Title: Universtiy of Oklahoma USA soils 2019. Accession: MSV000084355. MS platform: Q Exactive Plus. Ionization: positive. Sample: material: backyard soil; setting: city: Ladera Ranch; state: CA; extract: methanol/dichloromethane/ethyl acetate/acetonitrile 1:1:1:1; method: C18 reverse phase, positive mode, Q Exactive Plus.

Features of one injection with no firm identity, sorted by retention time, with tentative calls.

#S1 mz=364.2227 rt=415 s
364.222 100 "C19H30N3O4+ (precursor)" / 126.128 24 "C8H16N+" / 318.181 21 "C17H24N3O3+ (C2H6O lost)" / 336.191 13 "C17H26N3O4+ (C2H4 lost)" / 114.128 13 "C7H16N+" / 55.055 10 "C4H7+" / 290.150 10 "C15H20N3O3+ (C4H10O lost)" / 308.160 9 "C15H22N3O4+ (C4H8 lost)" / 70.066 7 "C4H8N+" / 80.014 6 "C4H2NO+" / 98.024 5 "C4H4NO2+" / 264.170 4 "C14H22N3O2+" / 84.081 3 "C5H10N+" / 69.070 3 "C5H9+" / 95.086 2 "C7H11+" / 107.061 2 "C6H7N2+" / 133.039 2 "C7H5N2O+" / 220.180 2 "C13H22N3+" / 97.101 2 "C7H13+" / 151.050 2 "C7H7N2O2+" / 105.045 2 "C6H5N2+" / 56.965 2 / 246.159 2 "C14H20N3O+" / 109.040 2 "C5H5N2O+" / 67.055 2 "C5H7+" / 135.055 1 "C7H7N2O+" / 80.050 1 "C5H6N+" / 81.070 1 "C6H9+"
Result: Ion C19H30N3O4+, likely [M+H]+ of C19H29N3O4; structure open.

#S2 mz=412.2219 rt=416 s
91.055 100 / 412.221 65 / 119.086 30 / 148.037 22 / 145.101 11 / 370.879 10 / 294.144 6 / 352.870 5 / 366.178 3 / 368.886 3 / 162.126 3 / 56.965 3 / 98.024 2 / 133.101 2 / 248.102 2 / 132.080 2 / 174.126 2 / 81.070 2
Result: By mass alone: 145.101 C11H13+, 119.086 C9H11+, 91.055 C7H7+. No confident formula. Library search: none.

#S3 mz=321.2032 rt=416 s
321.206 100 "C17H30NaO4+ (precursor)" / 95.086 16 "C7H11+" / 109.101 16 "C8H13+" / 303.232 16 / 257.225 15 / 81.070 13 "C6H9+" / 123.117 13 "C9H15+" / 93.070 12 "C7H9+" / 275.236 12 / 107.085 11 "C8H11+" / 121.101 10 "C9H13+" / 135.116 9 "C10H15+" / 149.132 9 "C11H17+" / 133.101 8 "C10H13+" / 56.965 8 / 67.055 8 "C5H7+" / 119.086 7 "C9H11+" / 105.070 7 "C8H9+" / 69.070 7 "C5H9+" / 159.116 6 / 55.055 4 "C4H7+" / 147.116 4 "C11H15+" / 79.055 4 "C6H7+" / 175.148 3 "C13H19+" / 201.163 3 / 71.086 3 "C5H11+" / 91.054 3 "C7H7+" / 145.101 3 "C11H13+"
Result: Ion formula probably C17H30NaO4+.

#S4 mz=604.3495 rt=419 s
72.081 100 "C4H10N+" / 120.081 82 "C8H10N+" / 59.050 44 "C3H7O+" / 219.149 31 "C13H19N2O+" / 247.144 31 "C14H19N2O2+" / 174.055 24 "C10H8NO2+" / 146.060 18 "C9H8NO+" / 290.150 17 "C15H20N3O3+" / 346.212 15 "C19H28N3O3+" / 120.045 13 "C7H6NO+" / 55.055 12 "C4H7+" / 91.055 11 "C7H7+" / 437.219 10 "C24H29N4O4+" / 536.291 9 / 69.071 8 "C5H9+" / 344.158 8 / 117.091 8 "C6H13O2+" / 171.149 8 "C9H19N2O+" / 117.103 4 "C5H13N2O+" / 316.164 4 / 358.213 4 "C20H28N3O3+" / 214.123 4 / 363.240 4 / 57.034 3 / 56.965 3 / 188.107 3 / 199.145 3 / 443.227 3
Result: Tentatively Nidulanin A, C=CC(C)(C)Nc1ccccc1C(=O)CC1NC(=O)C(C(C)C)NC(=O)C(C(C)C)NC(=O)C(Cc2ccccc2)NC1=O or a related isomer (C34H45N5O5, [M+H]+).
Possible structures for C34H45N5O5 [M+H]+ (probability): Nidulanin A, C=CC(C)(C)Nc1ccccc1C(=O)CC1NC(=O)C(C(C)C)NC(=O)C(C(C)C)NC(=O)C(Cc2ccccc2)NC1=O 0.58; C=CC(C)(C)Nc1ccccc1C(=O)CC1NC(=O)C(Cc2ccccc2)NC(=O)C(C(C)C)NC(=O)C(C(C)C)NC1=O 0.04; other 0.38

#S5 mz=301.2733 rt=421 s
81.070 100 "C6H9+" / 95.086 89 "C7H11+" / 69.070 88 "C5H9+" / 133.101 87 "C10H13+" / 255.210 74 / 67.055 69 "C5H7+" / 93.070 68 "C7H9+" / 83.086 66 "C6H11+" / 55.055 64 "C4H7+" / 107.086 58 "C8H11+" / 135.117 55 "C10H15+" / 121.101 55 "C9H13+" / 109.101 53 "C8H13+" / 147.117 46 "C11H15+" / 97.101 44 "C7H13+" / 105.070 44 "C8H9+" / 173.132 41 / 123.117 40 "C9H15+" / 79.055 36 "C6H7+" / 131.086 35 / 205.195 35 "C15H25+ (C3H12O3 lost)" / 159.117 31 / 57.071 30 "C4H9+" / 91.055 29 "C7H7+" / 223.206 27 "C15H27O+ (C3H10O2 lost)" / 149.132 27 "C11H17+" / 199.149 27 / 119.085 25 "C9H11+"
Result: Ion C18H37O3+, likely [M+H]+ of C18H36O3; structure open.

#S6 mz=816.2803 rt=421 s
91.055 100 "C7H7+" / 309.075 85 "C18H13O5+" / 291.064 36 "C18H11O4+" / 215.033 21 "C12H7O4+" / 399.122 17 "C25H19O5+" / 263.069 14 "C17H11O3+" / 321.075 7 "C19H13O5+" / 187.039 6 "C11H7O3+" / 308.067 6 / 65.039 5 "C5H5+" / 290.057 3 / 563.169 3 / 427.117 3 / 303.064 3 / 216.041 3 / 199.039 2 / 181.101 2
Result: Ion formula probably C50H42NO10+.
Possible structures for C50H38O10 [M+NH4]+ (probability): O=C(Cc1ccccc1)Oc1c(OC(=O)Cc2ccccc2)c(-c2ccc(O)cc2)c(OC(=O)Cc2ccccc2)c(OC(=O)Cc2ccccc2)c1-c1ccc(O)cc1 0.45; other 0.55

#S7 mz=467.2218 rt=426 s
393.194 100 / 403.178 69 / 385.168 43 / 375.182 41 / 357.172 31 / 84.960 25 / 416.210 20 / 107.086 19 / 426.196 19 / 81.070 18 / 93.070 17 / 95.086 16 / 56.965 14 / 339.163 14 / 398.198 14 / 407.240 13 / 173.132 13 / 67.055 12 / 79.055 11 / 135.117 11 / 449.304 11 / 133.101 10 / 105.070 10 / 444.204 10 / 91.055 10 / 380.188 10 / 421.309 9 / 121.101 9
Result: By mass alone: 173.132 C13H17+, 135.117 C10H15+, 133.101 C10H13+, 121.101 C9H13+, 107.086 C8H11+, 105.070 C8H9+, 95.086 C7H11+, 93.070 C7H9+, 91.055 C7H7+, 81.070 C6H9+, 79.055 C6H7+, 67.055 C5H7+. No confident formula. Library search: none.

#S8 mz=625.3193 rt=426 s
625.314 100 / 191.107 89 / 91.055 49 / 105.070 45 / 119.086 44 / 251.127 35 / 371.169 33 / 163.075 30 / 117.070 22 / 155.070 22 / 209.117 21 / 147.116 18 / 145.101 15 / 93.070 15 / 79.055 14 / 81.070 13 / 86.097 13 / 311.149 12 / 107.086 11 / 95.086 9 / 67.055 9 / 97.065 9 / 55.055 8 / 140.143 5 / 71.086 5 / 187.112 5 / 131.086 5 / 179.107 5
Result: By mass alone: 155.070 C8H11O3+, 147.116 C11H15+, 145.101 C11H13+, 140.143 C9H18N+, 131.086 C10H11+, 119.086 C9H11+, 117.070 C9H9+, 107.086 C8H11+, 105.070 C8H9+, 97.065 C6H9O+, 95.086 C7H11+, 93.070 C7H9+, 91.055 C7H7+, 86.097 C5H12N+, 81.070 C6H9+, 79.055 C6H7+, 71.086 C5H11+, 67.055 C5H7+, 55.055 C4H7+. No confident formula. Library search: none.

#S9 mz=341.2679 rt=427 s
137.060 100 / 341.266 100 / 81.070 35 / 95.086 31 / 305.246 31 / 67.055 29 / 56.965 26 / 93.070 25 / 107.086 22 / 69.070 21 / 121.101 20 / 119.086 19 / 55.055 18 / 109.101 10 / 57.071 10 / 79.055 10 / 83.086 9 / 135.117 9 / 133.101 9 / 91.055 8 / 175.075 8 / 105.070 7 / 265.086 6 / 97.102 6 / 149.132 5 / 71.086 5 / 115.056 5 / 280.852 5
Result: Formula candidates: C20H37O4+ (score 0.76, explains 83%). If right, neutral C20H36O4, [M+H]+. Assuming C20H37O4+: assigned ions: 149.132 C11H17+, 137.060 C8H9O2+, 135.117 C10H15+, 133.101 C10H13+, 121.101 C9H13+, 119.086 C9H11+, 109.101 C8H13+, 107.086 C8H11+, 105.070 C8H9+, 97.102 C7H13+, 95.086 C7H11+, 93.070 C7H9+, 91.055 C7H7+, 83.086 C6H11+, 81.070 C6H9+, 79.055 C6H7+, 71.086 C5H11+, 69.070 C5H9+, 67.055 C5H7+, 57.071 C4H9+, 55.055 C4H7+. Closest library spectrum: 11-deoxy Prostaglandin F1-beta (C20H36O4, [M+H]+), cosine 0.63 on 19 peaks; too weak to name it.

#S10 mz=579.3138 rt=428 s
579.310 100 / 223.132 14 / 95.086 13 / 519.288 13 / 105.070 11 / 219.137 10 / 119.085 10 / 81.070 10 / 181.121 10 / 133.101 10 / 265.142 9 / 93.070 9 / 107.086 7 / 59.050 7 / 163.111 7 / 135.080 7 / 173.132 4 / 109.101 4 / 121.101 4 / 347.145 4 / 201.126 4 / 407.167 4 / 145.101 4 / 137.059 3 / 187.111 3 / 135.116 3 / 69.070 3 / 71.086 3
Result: By mass alone: 135.080 C9H11O+, 133.101 C10H13+, 121.101 C9H13+, 119.085 C9H11+, 109.101 C8H13+, 107.086 C8H11+, 105.070 C8H9+, 95.086 C7H11+, 93.070 C7H9+, 81.070 C6H9+, 71.086 C5H11+, 69.070 C5H9+, 59.050 C3H7O+. No confident formula. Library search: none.

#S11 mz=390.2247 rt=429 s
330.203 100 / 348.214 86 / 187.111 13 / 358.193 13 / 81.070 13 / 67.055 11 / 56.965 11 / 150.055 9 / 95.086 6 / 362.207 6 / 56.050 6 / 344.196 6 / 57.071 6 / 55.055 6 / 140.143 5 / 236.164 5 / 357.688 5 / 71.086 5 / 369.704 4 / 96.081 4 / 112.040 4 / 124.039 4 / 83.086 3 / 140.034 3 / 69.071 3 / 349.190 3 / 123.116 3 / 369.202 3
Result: Neutral losses: C2H2O to 348.214, C2H4O2 to 330.203. By mass alone: 95.086 C7H11+, 81.070 C6H9+, 67.055 C5H7+, 57.071 C4H9+, 55.055 C4H7+. No confident formula. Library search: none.

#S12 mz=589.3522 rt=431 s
315.159 100 "C19H23O4+" / 329.174 82 "C20H25O4+" / 589.355 67 "C37H49O6+ (precursor)" / 225.127 65 "C16H17O+" / 241.195 56 "C18H25+" / 543.348 45 "C36H47O4+ (CH2O2 lost)" / 287.199 43 / 95.086 42 "C7H11+" / 243.138 42 "C16H19O2+" / 159.117 33 "C12H15+" / 105.070 31 "C8H9+" / 571.340 31 / 147.117 30 "C11H15+" / 121.102 30 "C9H13+" / 133.101 27 "C10H13+" / 81.070 25 "C6H9+" / 143.085 24 "C11H11+" / 93.070 24 "C7H9+" / 109.101 23 "C8H13+" / 145.101 22 "C11H13+" / 107.086 22 "C8H11+" / 197.132 22 "C15H17+" / 119.086 22 "C9H11+" / 289.143 22 "C17H21O4+" / 91.055 21 "C7H7+" / 269.153 20 "C18H21O2+" / 185.133 20 "C14H17+" / 283.169 19 "C19H23O2+"
Result: Ion formula probably C37H49O6+.

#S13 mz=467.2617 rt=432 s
467.261 100 "C23H40NaO8+ (precursor)" / 153.091 24 "C9H13O2+" / 67.055 20 "C5H7+" / 407.239 19 "C21H36NaO6+ (C2H4O2 lost)" / 93.070 18 "C7H9+" / 107.086 17 "C8H11+" / 81.070 16 "C6H9+" / 109.101 16 "C8H13+" / 95.086 12 "C7H11+" / 91.054 10 "C7H7+" / 121.101 10 "C9H13+" / 69.070 10 "C5H9+" / 148.037 10 / 79.055 9 "C6H7+" / 105.070 9 "C8H9+" / 57.071 8 "C4H9+" / 55.055 8 "C4H7+" / 119.086 8 "C9H11+" / 135.116 4 "C10H15+" / 133.101 4 "C10H13+" / 171.101 3 "C9H15O3+" / 173.132 3 "C13H17+" / 83.086 3 "C6H11+" / 449.302 3 / 131.085 3 "C10H11+" / 149.132 3 "C11H17+" / 163.147 3 "C12H19+" / 213.111 3 "C11H17O4+"
Result: Ion formula probably C23H40NaO8+.

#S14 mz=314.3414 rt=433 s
314.341 100 "C20H44NO+ (precursor)" / 296.330 80 "C20H42N+ (H2O lost)" / 57.071 16 "C4H9+" / 69.070 9 "C5H9+" / 91.055 7 / 71.086 7 "C5H11+" / 62.061 7 "C2H8NO+" / 55.055 6 "C4H7+" / 83.086 6 "C6H11+" / 58.066 6 "C3H8N+" / 97.101 5 "C7H13+" / 56.965 4 / 92.058 4 / 254.198 4
Result: Tentatively the lipid SPB 20:0;O (C20H43NO, [M+H]+).

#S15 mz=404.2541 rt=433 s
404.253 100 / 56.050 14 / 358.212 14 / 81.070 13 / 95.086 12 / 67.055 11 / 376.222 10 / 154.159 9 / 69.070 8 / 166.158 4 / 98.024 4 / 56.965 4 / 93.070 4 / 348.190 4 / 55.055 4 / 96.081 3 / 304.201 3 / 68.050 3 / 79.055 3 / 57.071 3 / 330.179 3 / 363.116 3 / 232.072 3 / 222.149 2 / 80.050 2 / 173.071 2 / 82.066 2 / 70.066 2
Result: Neutral losses: C2H6O to 358.212. Formula candidates: C22H34N3O4+ (score 0.52, explains 77%). If right, neutral C22H33N3O4, [M+H]+. Assuming C22H34N3O4+: fragments: 376.222 C20H30N3O4+, 358.212 C20H28N3O3+, 232.072 C11H10N3O3+, 222.149 C13H20NO2+, 173.071 C10H9N2O+, 166.158 C11H20N+, 154.159 C10H20N+, 98.024 C4H4NO2+, 96.081 C6H10N+, 95.086 C7H11+, 93.070 C7H9+, 82.066 C5H8N+, 81.070 C6H9+, 80.050 C5H6N+, 79.055 C6H7+, 70.066 C4H8N+, 69.070 C5H9+, 68.050 C4H6N+, 67.055 C5H7+, 57.071 C4H9+, 56.050 C3H6N+, 55.055 C4H7+. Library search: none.

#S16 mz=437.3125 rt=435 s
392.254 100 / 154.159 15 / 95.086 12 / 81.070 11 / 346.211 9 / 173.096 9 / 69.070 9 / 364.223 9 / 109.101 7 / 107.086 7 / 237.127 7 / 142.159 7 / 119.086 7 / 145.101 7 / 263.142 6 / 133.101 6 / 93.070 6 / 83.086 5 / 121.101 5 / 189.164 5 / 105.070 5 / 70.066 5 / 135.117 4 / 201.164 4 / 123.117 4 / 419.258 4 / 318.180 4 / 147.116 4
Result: By mass alone: 154.159 C10H20N+, 145.101 C11H13+, 142.159 C9H20N+, 133.101 C10H13+, 121.101 C9H13+, 119.086 C9H11+, 109.101 C8H13+, 107.086 C8H11+, 95.086 C7H11+, 93.070 C7H9+, 83.086 C6H11+, 81.070 C6H9+, 69.070 C5H9+. Formula candidates: C23H41N4O4+ (score 0.28, explains 91%). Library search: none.

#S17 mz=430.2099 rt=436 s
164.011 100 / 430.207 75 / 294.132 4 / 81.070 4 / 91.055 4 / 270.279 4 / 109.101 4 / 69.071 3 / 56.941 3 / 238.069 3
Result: Formula candidates: C17H36NO9S+ (score 0.10, explains 85%). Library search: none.

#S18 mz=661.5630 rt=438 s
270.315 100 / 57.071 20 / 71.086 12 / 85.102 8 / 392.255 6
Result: By mass alone: 85.102 C6H13+, 71.086 C5H11+, 57.071 C4H9+. No confident formula. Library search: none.

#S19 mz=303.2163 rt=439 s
89.024 100 "C3H5O3+" / 71.013 34 "C3H3O2+" / 145.086 27 "C7H13O3+" / 57.071 17 "C4H9+" / 257.226 16 / 95.086 7 "C7H11+" / 109.101 7 "C8H13+" / 123.117 7 "C9H15+" / 93.070 7 "C7H9+" / 107.086 6 "C8H11+" / 81.070 6 "C6H9+" / 121.101 5 "C9H13+" / 149.132 5 "C11H17+" / 147.117 5 "C11H15+" / 161.132 4 "C12H17+" / 135.117 4 / 133.101 4 / 105.070 4 / 119.086 3 / 56.965 3 / 285.221 3 / 69.070 3 / 67.055 3 / 201.164 3 / 131.086 2 / 55.055 2 / 159.117 2 / 91.055 2
Result: Tentatively dibutyl 2-butoxybutanedioate, CCCCOC(=O)CC(OCCCC)C(=O)OCCCC (C16H30O5, [M+H]+).
Possible structures for C16H30O5 [M+H]+ (probability): dibutyl 2-butoxybutanedioate, CCCCOC(=O)CC(OCCCC)C(=O)OCCCC 0.55; bis(2-methylpropyl) 2-(2-methylpropoxy)butanedioate, CC(C)COC(=O)CC(OCC(C)C)C(=O)OCC(C)C 0.09; other 0.36
